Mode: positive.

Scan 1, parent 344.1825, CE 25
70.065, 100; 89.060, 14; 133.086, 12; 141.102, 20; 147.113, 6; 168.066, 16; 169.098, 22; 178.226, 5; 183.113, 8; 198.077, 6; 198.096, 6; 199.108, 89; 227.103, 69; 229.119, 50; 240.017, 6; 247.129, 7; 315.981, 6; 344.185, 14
Tentative composition C15H26N3O6+.
Possible structures for C15H25N3O6 [M+H]+ (probability): Pro-Glu-Val, CC(C)C(NC(=O)C(CCC(=O)O)NC(=O)C1CCCN1)C(=O)O 0.08; Glu-Pro-Val, CC(C)C(NC(=O)C1CCCN1C(=O)C(N)CCC(=O)O)C(=O)O 0.06; CCCC(NC(=O)C(CCC(=O)O)NC(=O)C1CCCN1)C(=O)O (in silico) 0.03; none of these 0.83
Peak assignments: 344.185 C15H26N3O6+ (precursor); 247.129 C10H19N2O5+ loss of C5H7NO; 229.119 C10H17N2O4+; 227.103 C10H15N2O4+; 199.108 C9H15N2O3+; 198.077 C9H12NO4+; 183.113 C9H15N2O2+; 169.098 C8H13N2O2+; 168.066 C8H10NO3+; 147.113 C6H15N2O2+; 141.102 C7H13N2O+; 133.086 C6H13O3+; 89.060 C4H9O2+; 70.065 C4H8N+

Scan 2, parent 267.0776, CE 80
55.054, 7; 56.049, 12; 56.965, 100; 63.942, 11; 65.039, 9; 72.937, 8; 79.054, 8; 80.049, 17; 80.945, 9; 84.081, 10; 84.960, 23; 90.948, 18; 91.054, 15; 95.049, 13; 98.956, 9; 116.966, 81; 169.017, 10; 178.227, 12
Tentative composition C10H16N2NaO3S+. This scan alone may not settle the call. Much of the strong signal is not assigned to this ion.

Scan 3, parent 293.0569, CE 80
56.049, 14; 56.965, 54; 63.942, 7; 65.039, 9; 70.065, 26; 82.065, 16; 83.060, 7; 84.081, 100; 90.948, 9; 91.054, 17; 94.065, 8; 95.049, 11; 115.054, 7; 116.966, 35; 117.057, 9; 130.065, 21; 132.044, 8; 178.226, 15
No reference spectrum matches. No confident formula. Low-mass fragments fit 115.054 C9H7+, 95.049 C6H7O+, 91.054 C7H7+, 84.081 C5H10N+, 83.060 C4H7N2+, 82.065 C5H8N+, 70.065 C4H8N+, 65.039 C5H5+, 56.049 C3H6N+.

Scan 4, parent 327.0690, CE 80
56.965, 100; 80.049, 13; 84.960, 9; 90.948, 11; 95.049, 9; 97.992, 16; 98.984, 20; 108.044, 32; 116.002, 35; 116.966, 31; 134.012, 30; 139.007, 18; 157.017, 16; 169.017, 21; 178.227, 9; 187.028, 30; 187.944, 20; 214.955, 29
Ion formula C12H16NaO9+; adduct and structure open. This scan alone may not settle the call. Much of the strong signal is not assigned to this ion.

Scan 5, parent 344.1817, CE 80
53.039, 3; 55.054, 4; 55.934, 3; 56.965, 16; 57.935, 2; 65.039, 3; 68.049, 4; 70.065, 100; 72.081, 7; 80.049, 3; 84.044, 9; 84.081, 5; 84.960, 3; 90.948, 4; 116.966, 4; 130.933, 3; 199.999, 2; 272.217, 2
Likely formula C15H25N3O6 ([M+H]+, ion C15H26N3O6+).
Possible structures for C15H25N3O6 [M+H]+ (probability): Val-Pro-Glu, CC(C)C(N)C(=O)N1CCCC1C(=O)NC(CCC(=O)O)C(=O)O 0.13; Glu-Pro-Val, CC(C)C(NC(=O)C1CCCN1C(=O)C(N)CCC(=O)O)C(=O)O 0.05; none of these 0.82
Peak assignments: 84.081 C5H10N+; 84.044 C4H6NO+; 72.081 C4H10N+; 70.065 C4H8N+; 68.049 C4H6N+; 55.054 C4H7+

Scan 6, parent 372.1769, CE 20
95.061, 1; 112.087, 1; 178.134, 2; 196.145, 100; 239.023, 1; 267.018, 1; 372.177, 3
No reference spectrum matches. Candidate ion formulas, none certain: C16H26N3O7+ (87% of fragment height). Neutral losses: C6H8O6 to 196.145.

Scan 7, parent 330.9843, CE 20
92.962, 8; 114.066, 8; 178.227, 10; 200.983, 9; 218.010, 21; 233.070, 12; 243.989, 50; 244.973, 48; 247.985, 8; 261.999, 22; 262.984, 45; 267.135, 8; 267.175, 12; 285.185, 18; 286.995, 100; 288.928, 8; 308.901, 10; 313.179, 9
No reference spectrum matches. Candidate ion formulas, none certain: C5H9N4O9P2+ (48% of fragment height); C7H9KN4O7P+ (53% of fragment height). Neutral losses: CO2 to 286.995. Low-mass fragments fit 114.066 C4H8N3O+.

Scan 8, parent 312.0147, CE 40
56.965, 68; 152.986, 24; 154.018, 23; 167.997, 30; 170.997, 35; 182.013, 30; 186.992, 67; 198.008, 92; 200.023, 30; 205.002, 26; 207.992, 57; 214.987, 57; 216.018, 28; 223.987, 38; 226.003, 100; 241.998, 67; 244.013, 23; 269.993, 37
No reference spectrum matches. No confident formula.

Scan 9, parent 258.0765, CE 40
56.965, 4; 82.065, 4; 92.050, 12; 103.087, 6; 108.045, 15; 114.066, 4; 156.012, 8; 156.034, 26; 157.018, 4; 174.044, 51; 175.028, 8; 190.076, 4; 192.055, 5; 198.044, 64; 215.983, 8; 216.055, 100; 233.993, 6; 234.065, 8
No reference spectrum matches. No confident formula. Low-mass fragments fit 108.045 C6H6NO+, 103.087 C4H11N2O+, 92.050 C6H6N+.

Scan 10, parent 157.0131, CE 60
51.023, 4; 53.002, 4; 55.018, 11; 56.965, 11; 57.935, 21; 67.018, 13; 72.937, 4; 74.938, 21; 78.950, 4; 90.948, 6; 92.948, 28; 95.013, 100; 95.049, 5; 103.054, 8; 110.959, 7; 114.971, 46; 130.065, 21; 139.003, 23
Likely formula C6H4O5 ([M+H]+, ion C6H5O5+). Much of the strong signal is not assigned to this ion.

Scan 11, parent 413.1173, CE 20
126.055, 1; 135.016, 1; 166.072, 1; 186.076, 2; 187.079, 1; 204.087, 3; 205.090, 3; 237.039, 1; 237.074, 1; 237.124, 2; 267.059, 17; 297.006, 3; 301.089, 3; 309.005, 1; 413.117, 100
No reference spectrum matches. Candidate ion formulas, none certain: C21H21N2O5S+ (79% of fragment height). The first would be C21H20N2O5S as [M+H]+. Under C21H21N2O5S+: assigned ions: 301.089 C17H17O3S+, 267.059 C15H11N2OS+, 204.087 C8H14NO5+, 187.079 C9H15O2S+, 186.076 C8H12NO4+. Neutral losses: C6H10O4 to 267.059.

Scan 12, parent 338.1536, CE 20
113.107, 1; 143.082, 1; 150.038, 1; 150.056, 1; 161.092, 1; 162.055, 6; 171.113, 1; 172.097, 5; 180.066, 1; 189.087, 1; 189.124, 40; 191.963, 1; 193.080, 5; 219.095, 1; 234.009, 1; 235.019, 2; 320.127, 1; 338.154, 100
Tentative composition C16H24N3O3S+.
Peak assignments: 338.154 C16H24N3O3S+ (precursor); 193.080 C10H13N2S+; 189.124 C8H17N2O3+; 172.097 C8H14NO3+; 162.055 C9H8NO2+

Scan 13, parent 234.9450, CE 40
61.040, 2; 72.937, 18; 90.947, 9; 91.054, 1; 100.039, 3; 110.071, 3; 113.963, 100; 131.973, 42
Likely inorganic or metal-containing ion.

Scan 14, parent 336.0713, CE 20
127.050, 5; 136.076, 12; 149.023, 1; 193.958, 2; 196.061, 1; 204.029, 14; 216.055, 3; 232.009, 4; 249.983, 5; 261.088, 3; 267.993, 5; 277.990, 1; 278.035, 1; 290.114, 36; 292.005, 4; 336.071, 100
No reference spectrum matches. No confident formula. Neutral losses: C5H8O4 to 204.029. Low-mass fragments fit 136.076 C8H10NO+, 127.050 C5H7N2O2+.

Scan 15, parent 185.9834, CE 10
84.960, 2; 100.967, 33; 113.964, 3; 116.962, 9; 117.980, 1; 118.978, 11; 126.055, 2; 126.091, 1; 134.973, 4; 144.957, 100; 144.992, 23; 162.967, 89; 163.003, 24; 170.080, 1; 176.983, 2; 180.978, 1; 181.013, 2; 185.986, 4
Likely inorganic or metal-containing ion.

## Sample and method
Organism listed for the study: Homo sapiens
Study: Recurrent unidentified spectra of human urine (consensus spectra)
